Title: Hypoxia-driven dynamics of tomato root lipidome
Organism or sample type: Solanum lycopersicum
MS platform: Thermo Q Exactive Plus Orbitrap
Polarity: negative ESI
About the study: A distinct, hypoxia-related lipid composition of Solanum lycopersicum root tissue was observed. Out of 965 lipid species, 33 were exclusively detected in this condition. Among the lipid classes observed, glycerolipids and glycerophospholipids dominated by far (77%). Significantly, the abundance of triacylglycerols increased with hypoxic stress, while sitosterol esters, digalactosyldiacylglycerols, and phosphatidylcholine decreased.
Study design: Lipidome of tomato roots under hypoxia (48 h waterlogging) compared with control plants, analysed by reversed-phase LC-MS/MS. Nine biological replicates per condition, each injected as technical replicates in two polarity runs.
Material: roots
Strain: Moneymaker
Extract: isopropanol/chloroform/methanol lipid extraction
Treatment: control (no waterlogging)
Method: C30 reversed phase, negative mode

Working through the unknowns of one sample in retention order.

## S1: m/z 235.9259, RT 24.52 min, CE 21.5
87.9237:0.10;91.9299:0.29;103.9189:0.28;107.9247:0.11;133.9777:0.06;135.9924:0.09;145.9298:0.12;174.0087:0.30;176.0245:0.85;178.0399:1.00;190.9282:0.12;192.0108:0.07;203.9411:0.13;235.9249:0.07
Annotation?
Reads as inorganic or metal-containing ion. The spectrum may be mixed.

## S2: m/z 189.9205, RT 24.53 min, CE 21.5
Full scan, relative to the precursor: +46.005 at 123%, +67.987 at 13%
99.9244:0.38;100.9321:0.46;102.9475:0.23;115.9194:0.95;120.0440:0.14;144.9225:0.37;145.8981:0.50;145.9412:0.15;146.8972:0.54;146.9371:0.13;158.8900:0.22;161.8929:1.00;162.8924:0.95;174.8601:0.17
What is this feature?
Reads as inorganic or metal-containing ion.

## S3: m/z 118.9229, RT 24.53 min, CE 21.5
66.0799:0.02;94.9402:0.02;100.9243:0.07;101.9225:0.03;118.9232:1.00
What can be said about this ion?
Reads as inorganic or metal-containing ion. The spectrum may be mixed.

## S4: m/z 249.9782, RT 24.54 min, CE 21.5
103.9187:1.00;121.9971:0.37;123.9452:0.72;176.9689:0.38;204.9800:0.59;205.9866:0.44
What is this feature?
Reads as inorganic or metal-containing ion. A better scan would help confirm this. The spectrum may be mixed.

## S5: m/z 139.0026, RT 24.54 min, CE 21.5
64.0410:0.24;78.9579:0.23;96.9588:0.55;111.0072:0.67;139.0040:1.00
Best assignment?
Likely formula C6H4O4 ([M-H]-, ion C6H3O4-). The spectrum may be mixed.

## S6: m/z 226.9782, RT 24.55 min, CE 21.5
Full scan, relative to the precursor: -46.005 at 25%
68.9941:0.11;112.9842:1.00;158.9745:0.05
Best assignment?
Reads as inorganic or metal-containing ion. A better scan would help confirm this.

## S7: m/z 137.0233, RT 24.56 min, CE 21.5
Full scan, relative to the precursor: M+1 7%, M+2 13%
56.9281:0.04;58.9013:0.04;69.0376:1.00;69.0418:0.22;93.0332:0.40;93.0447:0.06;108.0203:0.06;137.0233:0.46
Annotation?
Reads as inorganic or metal-containing ion. A better scan would help confirm this.

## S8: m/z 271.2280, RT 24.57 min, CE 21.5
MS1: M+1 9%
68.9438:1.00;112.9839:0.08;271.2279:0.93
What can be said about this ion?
Best ion formula, uncertain: C16H31O3-. A better scan would help confirm this. Much of the strong signal is not assigned to this ion.

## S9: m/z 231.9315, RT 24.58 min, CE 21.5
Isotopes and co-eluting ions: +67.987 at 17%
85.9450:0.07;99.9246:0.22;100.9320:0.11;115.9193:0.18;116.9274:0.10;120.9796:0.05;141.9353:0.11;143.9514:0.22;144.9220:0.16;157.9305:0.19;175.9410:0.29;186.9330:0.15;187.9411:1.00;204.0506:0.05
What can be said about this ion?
Reads as inorganic or metal-containing ion.

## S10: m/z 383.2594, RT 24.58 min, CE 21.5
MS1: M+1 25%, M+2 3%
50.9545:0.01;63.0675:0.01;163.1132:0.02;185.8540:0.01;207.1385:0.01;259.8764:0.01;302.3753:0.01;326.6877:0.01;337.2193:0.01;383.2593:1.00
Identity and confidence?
Best ion formula, uncertain: C25H35O3-.

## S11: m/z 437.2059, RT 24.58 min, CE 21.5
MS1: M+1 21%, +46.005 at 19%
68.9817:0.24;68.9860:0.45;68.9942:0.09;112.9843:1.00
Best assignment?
Best ion formula, uncertain: C23H30N2NaO5-. This ion alone may not settle the call.

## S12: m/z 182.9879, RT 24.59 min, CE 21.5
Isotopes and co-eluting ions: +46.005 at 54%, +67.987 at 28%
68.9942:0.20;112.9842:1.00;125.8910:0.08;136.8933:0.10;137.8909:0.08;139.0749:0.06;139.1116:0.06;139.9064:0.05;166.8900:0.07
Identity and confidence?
Reads as inorganic or metal-containing ion.

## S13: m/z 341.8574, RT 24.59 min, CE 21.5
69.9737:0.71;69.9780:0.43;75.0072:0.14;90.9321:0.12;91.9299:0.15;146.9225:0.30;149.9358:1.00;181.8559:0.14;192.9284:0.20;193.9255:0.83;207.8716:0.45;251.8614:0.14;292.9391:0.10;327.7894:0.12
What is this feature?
Reads as inorganic or metal-containing ion.

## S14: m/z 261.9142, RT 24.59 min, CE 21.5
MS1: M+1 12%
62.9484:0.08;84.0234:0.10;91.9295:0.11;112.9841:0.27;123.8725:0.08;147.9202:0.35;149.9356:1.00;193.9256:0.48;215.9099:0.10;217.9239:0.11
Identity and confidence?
Reads as inorganic or metal-containing ion.

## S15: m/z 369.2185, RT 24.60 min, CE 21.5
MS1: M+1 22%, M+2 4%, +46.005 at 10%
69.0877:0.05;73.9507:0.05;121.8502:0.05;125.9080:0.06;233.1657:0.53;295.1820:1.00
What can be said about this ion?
The ion is C22H29N2O3-. A better scan would help confirm this.
Peaks:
- 295.1820 C19H23N2O- (C3H6O2 lost)
- 233.1657 C14H21N2O-
